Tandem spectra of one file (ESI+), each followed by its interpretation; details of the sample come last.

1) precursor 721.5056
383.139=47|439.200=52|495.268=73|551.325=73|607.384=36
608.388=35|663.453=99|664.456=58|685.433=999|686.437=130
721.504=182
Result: Ion formula probably C44H70N2O4P+. Another ion of the same compound would help confirm this. Much of the strong signal is not assigned to this ion. Eluted at 10.3 min.

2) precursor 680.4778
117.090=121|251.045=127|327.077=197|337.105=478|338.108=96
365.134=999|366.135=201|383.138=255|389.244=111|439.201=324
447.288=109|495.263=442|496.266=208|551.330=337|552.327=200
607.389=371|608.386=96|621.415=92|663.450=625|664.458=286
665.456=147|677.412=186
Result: Ion formula probably C42H67NO4P+. Eluted at 10.3 min.

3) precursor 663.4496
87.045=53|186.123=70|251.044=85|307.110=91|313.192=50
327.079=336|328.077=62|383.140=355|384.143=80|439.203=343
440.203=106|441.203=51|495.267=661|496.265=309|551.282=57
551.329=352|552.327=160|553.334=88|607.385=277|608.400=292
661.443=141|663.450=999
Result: Precursor loses C4H8 to 607.385. Eluted at 10.3 min.

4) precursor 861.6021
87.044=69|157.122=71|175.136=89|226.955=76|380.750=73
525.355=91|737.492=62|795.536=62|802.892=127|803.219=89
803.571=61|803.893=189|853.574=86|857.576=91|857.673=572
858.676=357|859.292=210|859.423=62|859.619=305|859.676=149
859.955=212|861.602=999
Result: By mass alone: 157.122 C9H17O2+, 87.044 C4H7O2+. Eluted at 10.4 min.

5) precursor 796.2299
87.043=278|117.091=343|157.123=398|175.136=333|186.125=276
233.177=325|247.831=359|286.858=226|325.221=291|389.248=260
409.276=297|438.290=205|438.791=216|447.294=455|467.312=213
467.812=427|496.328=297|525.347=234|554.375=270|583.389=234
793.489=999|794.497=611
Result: By mass alone: 117.091 C6H13O2+, 87.043 C4H7O2+. Eluted at 10.4 min.

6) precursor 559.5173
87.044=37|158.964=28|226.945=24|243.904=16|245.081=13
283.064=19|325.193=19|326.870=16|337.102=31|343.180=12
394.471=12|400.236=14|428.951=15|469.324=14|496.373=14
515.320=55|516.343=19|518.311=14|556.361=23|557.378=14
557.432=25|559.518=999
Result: Ion formula probably C34H68N2NaO2+. Another ion of the same compound would help confirm this. Eluted at 10.4 min.

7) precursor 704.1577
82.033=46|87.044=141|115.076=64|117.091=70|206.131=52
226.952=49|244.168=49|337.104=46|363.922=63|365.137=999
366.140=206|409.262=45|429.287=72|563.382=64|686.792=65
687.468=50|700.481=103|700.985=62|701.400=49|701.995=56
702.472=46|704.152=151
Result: By mass alone: 117.091 C6H13O2+, 87.044 C4H7O2+. Eluted at 10.4 min.

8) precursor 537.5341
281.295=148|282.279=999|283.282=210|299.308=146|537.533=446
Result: Tentatively N-[2-(hexadecanoylamino)ethyl]hexadecanamide, CCCCCCCCCCCCCCCC(=O)NCCNC(=O)CCCCCCCCCCCCCCC or a related isomer (C34H68N2O2, [M+H]+). A better scan would help confirm this. (p = 0.70). Eluted at 10.4 min.
Assigned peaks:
- 537.533 = precursor
- 282.279 = C18H36NO+
Ranked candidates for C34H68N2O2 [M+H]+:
- N-[2-(hexadecanoylamino)ethyl]hexadecanamide, CCCCCCCCCCCCCCCC(=O)NCCNC(=O)CCCCCCCCCCCCCCC: 0.70
- not listed: 0.30

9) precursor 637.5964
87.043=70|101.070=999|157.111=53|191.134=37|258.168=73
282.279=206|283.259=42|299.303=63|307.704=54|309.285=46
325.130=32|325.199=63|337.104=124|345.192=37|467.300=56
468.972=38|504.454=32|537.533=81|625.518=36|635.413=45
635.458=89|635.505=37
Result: Likely inorganic or metal-containing ion. A better scan would help confirm this. (p = 0.72). Eluted at 10.5 min.

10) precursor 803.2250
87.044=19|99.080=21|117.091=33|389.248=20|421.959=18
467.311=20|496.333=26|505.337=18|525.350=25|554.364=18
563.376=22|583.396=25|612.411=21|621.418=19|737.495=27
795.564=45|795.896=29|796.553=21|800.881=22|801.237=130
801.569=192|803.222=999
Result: By mass alone: 99.080 C6H11O+, 87.044 C4H7O2+. Eluted at 10.5 min.

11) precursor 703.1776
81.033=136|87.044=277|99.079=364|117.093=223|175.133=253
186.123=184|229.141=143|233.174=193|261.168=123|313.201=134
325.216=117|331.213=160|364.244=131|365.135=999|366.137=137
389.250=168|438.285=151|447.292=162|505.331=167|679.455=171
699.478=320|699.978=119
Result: By mass alone: 87.044 C4H7O2+, 81.033 C5H5O+. Eluted at 10.5 min.

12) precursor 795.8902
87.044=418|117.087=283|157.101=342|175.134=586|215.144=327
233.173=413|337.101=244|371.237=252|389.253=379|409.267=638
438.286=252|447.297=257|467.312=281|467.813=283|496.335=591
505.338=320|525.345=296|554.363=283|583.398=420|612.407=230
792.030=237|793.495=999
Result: By mass alone: 157.101 C12H13+, 87.044 C4H7O2+. Eluted at 10.5 min.

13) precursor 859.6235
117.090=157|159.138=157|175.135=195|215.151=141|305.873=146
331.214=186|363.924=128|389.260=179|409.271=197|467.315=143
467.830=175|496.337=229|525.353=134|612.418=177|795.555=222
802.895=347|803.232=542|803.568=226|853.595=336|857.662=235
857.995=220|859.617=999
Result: By mass alone: 159.138 C9H19O2+, 117.090 C6H13O2+. Eluted at 10.7 min.

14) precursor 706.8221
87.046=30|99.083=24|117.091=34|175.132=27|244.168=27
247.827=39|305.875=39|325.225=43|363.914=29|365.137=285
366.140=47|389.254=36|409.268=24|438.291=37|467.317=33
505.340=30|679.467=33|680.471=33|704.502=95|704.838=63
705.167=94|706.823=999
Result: By mass alone: 117.091 C6H13O2+. Eluted at 10.7 min.

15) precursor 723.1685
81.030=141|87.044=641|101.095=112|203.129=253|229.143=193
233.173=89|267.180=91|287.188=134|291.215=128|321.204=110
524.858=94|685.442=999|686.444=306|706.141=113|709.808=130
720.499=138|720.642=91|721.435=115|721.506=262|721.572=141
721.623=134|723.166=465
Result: Precursor loses NH3 to 706.141. By mass alone: 87.044 C4H7O2+. Eluted at 10.7 min.

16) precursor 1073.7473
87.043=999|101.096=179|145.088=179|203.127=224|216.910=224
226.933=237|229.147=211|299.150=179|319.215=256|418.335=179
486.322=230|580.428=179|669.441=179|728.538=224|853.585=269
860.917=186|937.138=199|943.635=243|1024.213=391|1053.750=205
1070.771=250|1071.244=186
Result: By mass alone: 101.096 C6H13O+, 87.043 C4H7O2+. Eluted at 10.7 min.

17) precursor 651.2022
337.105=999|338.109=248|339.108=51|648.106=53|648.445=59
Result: Candidate ion formulas, none certain: C29H35N2O15+ (52% of fragment height). Eluted at 10.7 min.

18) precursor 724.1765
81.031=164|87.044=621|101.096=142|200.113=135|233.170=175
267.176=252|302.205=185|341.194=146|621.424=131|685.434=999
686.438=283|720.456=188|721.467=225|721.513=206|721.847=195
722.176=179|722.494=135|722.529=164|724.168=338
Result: By mass alone: 101.096 C6H13O+, 87.044 C4H7O2+. Eluted at 10.8 min.

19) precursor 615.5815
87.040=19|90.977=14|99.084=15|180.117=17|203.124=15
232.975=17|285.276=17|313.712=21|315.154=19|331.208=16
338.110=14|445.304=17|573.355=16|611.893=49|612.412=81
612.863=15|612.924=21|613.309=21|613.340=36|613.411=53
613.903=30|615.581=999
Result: Ion formula probably C38H76N2NaO2+. Another ion of the same compound would help confirm this. Eluted at 10.8 min.

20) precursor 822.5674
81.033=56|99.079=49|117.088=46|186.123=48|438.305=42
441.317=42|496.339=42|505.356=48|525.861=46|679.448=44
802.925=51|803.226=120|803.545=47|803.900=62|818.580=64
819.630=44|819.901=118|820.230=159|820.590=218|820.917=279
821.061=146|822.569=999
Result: No annotation. Eluted at 10.8 min.

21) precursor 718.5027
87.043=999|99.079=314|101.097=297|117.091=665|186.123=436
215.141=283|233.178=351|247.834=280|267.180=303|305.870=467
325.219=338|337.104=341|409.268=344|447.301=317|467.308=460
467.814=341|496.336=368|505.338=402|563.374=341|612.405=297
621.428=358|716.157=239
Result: By mass alone: 117.091 C6H13O2+, 87.043 C4H7O2+. Eluted at 10.9 min.

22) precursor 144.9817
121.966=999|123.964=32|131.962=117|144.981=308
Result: Likely inorganic or metal-containing ion. (p = 0.80). Eluted at 11.0 min.

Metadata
Organism: Homo sapiens
Instrument: maXis
Material: feces
Project: Danone fermentation study
MassIVE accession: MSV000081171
